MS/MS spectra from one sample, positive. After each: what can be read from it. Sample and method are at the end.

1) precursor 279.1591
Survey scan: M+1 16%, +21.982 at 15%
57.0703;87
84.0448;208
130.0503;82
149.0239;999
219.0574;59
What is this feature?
[M+H]+ of C16H22O4; probably Dibutyl phthalate, CCCCOC(=O)c1ccccc1C(=O)OCCCC or a near isomer. (p = 0.75). It comes off at 2.1 min. Collision energy 35.
Ranked candidates for C16H22O4 [M+H]+: Dibutyl phthalate, CCCCOC(=O)c1ccccc1C(=O)OCCCC (0.75); Diisobutyl phthalate, CC(C)COC(=O)c1ccccc1C(=O)OCC(C)C (0.06); none of these (0.19)
Fragment ions: m/z 57.0703 C4H9+; m/z 149.0239 C8H5O3+

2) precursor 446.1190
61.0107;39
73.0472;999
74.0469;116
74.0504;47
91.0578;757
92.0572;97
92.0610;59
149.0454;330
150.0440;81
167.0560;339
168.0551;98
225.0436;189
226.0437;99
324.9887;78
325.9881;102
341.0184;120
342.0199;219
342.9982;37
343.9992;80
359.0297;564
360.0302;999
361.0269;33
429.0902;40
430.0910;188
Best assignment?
Likely siloxane background ion. (p = 0.95). It comes off at 2.1 min. Collision energy 35.

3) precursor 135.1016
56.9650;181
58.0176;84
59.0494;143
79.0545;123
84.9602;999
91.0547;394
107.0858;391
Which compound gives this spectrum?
Tentative composition C6H15O3+. Much of the strong signal is not assigned to this ion. The spectrum may be mixed. It comes off at 2.2 min. Collision energy 35.

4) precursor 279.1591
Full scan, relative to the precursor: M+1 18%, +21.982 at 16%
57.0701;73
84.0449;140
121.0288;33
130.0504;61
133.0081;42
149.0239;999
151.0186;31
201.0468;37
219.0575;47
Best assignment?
[M+H]+ of C16H22O4; probably Dibutyl phthalate, CCCCOC(=O)c1ccccc1C(=O)OCCCC or a near isomer. (p = 0.73). It comes off at 2.2 min. Collision energy 35.
Ranked candidates for C16H22O4 [M+H]+: Dibutyl phthalate, CCCCOC(=O)c1ccccc1C(=O)OCCCC (0.73); Diisobutyl phthalate, CC(C)COC(=O)c1ccccc1C(=O)OCC(C)C (0.06); none of these (0.21)
Fragment ions: m/z 57.0701 C4H9+; m/z 149.0239 C8H5O3+

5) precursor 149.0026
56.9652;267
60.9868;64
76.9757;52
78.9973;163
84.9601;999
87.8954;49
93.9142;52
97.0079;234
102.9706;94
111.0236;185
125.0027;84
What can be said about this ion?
Reads as calcium adduct ion (CaC5H5N2O+). (p = 0.70) The spectrum may be mixed. It comes off at 2.2 min. Collision energy 35.

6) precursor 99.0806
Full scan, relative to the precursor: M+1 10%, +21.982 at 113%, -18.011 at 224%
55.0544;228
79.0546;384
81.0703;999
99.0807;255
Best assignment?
Ion C6H11O+, likely [M+H]+ of C6H10O; structure open. (p = 0.78). It comes off at 2.1 min. Collision energy 35.
Ranked candidates for C6H10O [M+H]+: Cyclohexanone, O=C1CCCCC1 (0.21); 3-methylcyclopentanone, CC1CCC(=O)C1 (0.08); 4-hexen-3-one, CC=CC(=O)CC (0.07); none of these (0.64)
Fragment ions: m/z 55.0544 C4H7+; m/z 81.0703 C6H9+; m/z 99.0807 C6H11O+ (precursor)

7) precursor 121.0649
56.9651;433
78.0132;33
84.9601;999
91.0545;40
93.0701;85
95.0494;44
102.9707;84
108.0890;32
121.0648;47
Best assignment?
Tentative composition C8H9O+. The call may need more than this one scan. Much of the strong signal is not assigned to this ion. The spectrum may be mixed. It comes off at 2.2 min. Collision energy 35.

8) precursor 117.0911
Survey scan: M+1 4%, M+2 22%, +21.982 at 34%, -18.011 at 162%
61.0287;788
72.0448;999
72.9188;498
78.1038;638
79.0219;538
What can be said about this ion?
Ion C6H13O2+, likely [M+H]+ of C6H12O2; structure open. Much of the strong signal is not assigned to this ion. It comes off at 2.1 min. Collision energy 35.

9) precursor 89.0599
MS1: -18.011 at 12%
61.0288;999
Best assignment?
Tentatively Ethyl acetate, CCOC(C)=O (C4H8O2, [M+H]+). A better scan would help confirm this. (p = 0.54). It comes off at 2.1 min. Collision energy 35.
Ranked candidates for C4H8O2 [M+H]+: Ethyl acetate, CCOC(C)=O (0.54); Isopropyl formate, CC(C)OC=O (0.09); none of these (0.37)
Fragment ions: m/z 61.0288 C2H5O2+

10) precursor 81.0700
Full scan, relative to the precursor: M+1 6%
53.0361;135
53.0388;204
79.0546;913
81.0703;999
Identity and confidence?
Composition C6H9+; not identified further. It comes off at 2.1 min. Collision energy 35.

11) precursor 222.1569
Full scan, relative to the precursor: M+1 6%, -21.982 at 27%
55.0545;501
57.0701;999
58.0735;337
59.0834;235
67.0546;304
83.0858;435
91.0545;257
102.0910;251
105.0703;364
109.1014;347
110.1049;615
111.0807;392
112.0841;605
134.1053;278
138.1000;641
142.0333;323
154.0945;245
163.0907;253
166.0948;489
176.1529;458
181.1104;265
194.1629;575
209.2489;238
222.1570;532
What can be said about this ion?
Composition C14H21O2+; not identified further. What was isolated is the M+1 isotope of that ion. It comes off at 2.2 min. Collision energy 35.

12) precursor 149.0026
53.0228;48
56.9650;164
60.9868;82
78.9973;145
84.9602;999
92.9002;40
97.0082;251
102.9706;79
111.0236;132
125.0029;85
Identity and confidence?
Reads as calcium adduct ion (CaC5H5N2O+). (p = 0.70) The spectrum may be mixed. It comes off at 2.1 min. Collision energy 35.

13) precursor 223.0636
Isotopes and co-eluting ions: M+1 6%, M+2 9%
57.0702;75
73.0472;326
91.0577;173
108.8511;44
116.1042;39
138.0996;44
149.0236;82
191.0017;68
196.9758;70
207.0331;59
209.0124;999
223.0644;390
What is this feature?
Likely metal adduct ion. (p = 0.55). It comes off at 2.1 min. Collision energy 35.

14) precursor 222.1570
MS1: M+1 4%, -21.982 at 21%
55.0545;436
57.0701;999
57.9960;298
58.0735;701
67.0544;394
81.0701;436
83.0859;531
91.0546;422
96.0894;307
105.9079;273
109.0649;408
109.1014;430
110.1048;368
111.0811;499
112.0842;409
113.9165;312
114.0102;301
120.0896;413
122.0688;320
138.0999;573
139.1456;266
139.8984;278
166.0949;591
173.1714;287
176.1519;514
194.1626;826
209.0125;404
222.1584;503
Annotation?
Composition C14H21O2+; not identified further. What was isolated is the M+1 isotope of that ion. It comes off at 2.1 min. Collision energy 35.

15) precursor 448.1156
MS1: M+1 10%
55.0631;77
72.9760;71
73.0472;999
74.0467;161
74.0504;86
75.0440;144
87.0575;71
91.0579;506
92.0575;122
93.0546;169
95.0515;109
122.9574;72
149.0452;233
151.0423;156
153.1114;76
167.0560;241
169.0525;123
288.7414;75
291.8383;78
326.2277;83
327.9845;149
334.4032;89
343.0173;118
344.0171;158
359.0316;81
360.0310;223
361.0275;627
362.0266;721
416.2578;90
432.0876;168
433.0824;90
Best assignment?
Likely metal adduct ion. (p = 0.89). It comes off at 2.2 min. Collision energy 35.

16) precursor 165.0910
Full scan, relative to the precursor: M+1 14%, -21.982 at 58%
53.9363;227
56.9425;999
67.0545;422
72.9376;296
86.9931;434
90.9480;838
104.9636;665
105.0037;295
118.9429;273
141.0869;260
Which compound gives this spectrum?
Tentative composition C10H13O2+. Much of the strong signal is not assigned to this ion. It comes off at 2.2 min. Collision energy 35.

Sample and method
Organism or sample type: Vibrio cholerae
Mass spectrometer: Thermo Fusion Orbitrap
Study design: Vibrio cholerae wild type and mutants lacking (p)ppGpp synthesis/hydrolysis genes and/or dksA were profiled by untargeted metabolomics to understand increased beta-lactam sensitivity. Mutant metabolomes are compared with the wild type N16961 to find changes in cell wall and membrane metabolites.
Material: bacterial cells
Method: rp pos
Strain: N16961 background
Run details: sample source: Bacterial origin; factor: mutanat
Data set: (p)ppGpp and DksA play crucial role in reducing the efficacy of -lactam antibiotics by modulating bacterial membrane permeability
